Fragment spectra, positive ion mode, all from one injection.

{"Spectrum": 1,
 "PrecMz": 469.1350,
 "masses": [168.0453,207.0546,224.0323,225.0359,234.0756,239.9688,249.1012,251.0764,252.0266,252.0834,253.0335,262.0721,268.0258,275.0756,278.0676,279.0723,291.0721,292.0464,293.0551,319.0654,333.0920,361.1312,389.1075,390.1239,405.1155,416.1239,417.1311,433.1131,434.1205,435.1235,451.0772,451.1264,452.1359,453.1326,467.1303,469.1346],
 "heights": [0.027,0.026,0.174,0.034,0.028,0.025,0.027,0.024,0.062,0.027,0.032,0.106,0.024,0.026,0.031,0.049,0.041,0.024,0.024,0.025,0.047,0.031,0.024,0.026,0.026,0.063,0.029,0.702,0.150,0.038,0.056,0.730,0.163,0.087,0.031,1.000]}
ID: Neutral losses: 2 H2O to 433.1131. Ranked ion formulas (unconfirmed): C25H22N2NaO6+ 0.14. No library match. Retention 133 s.

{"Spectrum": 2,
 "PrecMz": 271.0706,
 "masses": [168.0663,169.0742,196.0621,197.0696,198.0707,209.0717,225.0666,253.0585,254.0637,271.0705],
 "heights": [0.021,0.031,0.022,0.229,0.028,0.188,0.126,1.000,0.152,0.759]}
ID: Best ion formula, uncertain: C14H11N2O4+. The call may need more than this one scan. Retention 136 s.

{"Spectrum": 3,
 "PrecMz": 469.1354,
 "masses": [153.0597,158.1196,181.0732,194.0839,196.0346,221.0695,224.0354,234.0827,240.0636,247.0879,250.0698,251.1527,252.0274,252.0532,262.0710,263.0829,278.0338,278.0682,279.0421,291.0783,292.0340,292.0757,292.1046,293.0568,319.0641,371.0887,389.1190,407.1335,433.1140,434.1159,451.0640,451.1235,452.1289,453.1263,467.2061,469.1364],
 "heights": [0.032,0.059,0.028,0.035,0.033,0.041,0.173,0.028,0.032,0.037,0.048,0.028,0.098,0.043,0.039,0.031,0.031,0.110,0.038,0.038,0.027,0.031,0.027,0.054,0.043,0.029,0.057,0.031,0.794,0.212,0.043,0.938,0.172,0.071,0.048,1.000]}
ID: Neutral losses: H2O to 451.1235, 2 H2O to 433.1140. Ranked ion formulas (unconfirmed): C20H23F2N4O5S+ 0.16. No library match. Retention 134 s.

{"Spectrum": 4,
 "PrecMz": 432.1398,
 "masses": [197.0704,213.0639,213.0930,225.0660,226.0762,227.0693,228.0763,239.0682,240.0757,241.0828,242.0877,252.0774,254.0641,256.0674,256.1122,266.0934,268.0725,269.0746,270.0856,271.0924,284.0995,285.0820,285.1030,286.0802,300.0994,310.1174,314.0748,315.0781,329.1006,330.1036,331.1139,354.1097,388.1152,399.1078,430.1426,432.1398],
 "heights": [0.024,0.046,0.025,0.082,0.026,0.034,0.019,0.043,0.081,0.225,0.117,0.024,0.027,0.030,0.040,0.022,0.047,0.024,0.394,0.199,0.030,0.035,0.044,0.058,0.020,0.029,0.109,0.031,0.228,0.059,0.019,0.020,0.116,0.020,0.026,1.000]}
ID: Neutral losses: C6H10O4 to 286.0802, C6H10O5 to 270.0856. Ranked ion formulas (unconfirmed): C20H22N3O8+ 0.38; C21H26N3O3S2+ 0.09. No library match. Retention 129 s.

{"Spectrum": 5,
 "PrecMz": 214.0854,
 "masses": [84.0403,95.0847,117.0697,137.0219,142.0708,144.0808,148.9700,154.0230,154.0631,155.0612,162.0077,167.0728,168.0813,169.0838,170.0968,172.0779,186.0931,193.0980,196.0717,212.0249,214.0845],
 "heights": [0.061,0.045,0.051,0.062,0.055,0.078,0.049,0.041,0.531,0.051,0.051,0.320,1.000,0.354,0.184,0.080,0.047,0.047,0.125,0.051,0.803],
 "assignment": ["","","C9H9+","","","C10H10N+","","","","","","C12H9N+•","C12H10N+","","C12H12N+","","","","","","C13H12NO2+ precursor"]}
ID: Ion formula C13H12NO2+; adduct and structure open. A better scan would help confirm this. Retention 131 s.

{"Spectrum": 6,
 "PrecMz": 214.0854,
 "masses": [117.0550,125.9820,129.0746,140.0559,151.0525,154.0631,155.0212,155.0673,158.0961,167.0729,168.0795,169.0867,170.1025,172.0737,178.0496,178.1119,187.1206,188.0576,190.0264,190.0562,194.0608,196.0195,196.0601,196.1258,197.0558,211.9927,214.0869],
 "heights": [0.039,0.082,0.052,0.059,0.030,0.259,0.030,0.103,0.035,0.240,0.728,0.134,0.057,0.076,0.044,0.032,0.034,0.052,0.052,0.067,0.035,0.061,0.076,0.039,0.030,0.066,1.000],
 "assignment": ["","","","","","","","","C11H12N+","C12H9N+•","C12H10N+","","","","","","","","","","","","","","","","C13H12NO2+ precursor"]}
ID: C13H12NO2+; most likely C13H11NO2 as [M+H]+. No structure assigned. A better scan would help confirm this. Retention 129 s.
Candidates for C13H11NO2 [M+H]+, with the chance of each: 2,3-dihydro-1H-cyclopenta[b]quinoline-9-carboxylic acid, O=C(O)c1c2c(nc3ccccc13)CCC2 (18%) | 7a-pyridin-2-yl-6,7-dihydro-1-benzofuran-2-one, O=C1C=C2C=CCCC2(c2ccccn2)O1 (3%) | none of these (79%)

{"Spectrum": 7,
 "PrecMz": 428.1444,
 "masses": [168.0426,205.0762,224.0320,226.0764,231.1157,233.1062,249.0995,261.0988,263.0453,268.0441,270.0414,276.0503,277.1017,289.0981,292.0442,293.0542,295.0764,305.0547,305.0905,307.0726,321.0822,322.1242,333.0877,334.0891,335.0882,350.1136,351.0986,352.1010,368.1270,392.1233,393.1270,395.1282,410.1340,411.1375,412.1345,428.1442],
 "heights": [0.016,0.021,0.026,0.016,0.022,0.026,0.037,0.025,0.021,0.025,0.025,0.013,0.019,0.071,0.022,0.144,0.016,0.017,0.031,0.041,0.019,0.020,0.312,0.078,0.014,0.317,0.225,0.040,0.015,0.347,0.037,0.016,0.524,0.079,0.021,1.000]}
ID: Neutral losses: H2O to 410.1340, 2 H2O to 392.1233. No confident formula. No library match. Retention 131 s.

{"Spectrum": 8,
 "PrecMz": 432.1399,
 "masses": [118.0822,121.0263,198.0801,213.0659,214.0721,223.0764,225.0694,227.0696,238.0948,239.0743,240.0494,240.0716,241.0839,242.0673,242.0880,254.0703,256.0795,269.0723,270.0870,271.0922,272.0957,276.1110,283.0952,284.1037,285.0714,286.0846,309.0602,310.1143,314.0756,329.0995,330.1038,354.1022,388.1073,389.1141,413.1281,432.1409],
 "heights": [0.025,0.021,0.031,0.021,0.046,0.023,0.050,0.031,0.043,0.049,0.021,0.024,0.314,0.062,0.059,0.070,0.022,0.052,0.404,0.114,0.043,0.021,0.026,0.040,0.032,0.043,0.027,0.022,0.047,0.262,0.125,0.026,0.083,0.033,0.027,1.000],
 "assignment": ["","","","C12H9N2O2+","C12H10N2O2+•","","","C14H11O3+","C11H14N2O4+•","","C10H10NO6+","C7H14NO8+","","C13H10N2O3+•","","","C11H14NO6+","","C14H12N3O3+","","","C17H14N3O+","C17H15O4+","","C11H13N2O7+","C19H12NO2+","C14H13O8+","","C15H12N3O5+","","","","","","","C20H22N3O8+ precursor"]}
ID: Best ion formula, uncertain: C20H22N3O8+. Another ion of the same compound would help confirm this. Retention 128 s.

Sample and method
Sample origin: Homo sapiens
Instrument: maXis
Study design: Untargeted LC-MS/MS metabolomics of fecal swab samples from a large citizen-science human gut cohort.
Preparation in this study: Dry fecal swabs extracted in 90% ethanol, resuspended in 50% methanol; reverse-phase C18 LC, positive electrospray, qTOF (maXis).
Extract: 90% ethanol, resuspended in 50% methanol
Material: feces
Clinical group: unhealthy (not otherwise specified)
Dataset: AmericanGut3K dataset
Keywords: Fecal
MassIVE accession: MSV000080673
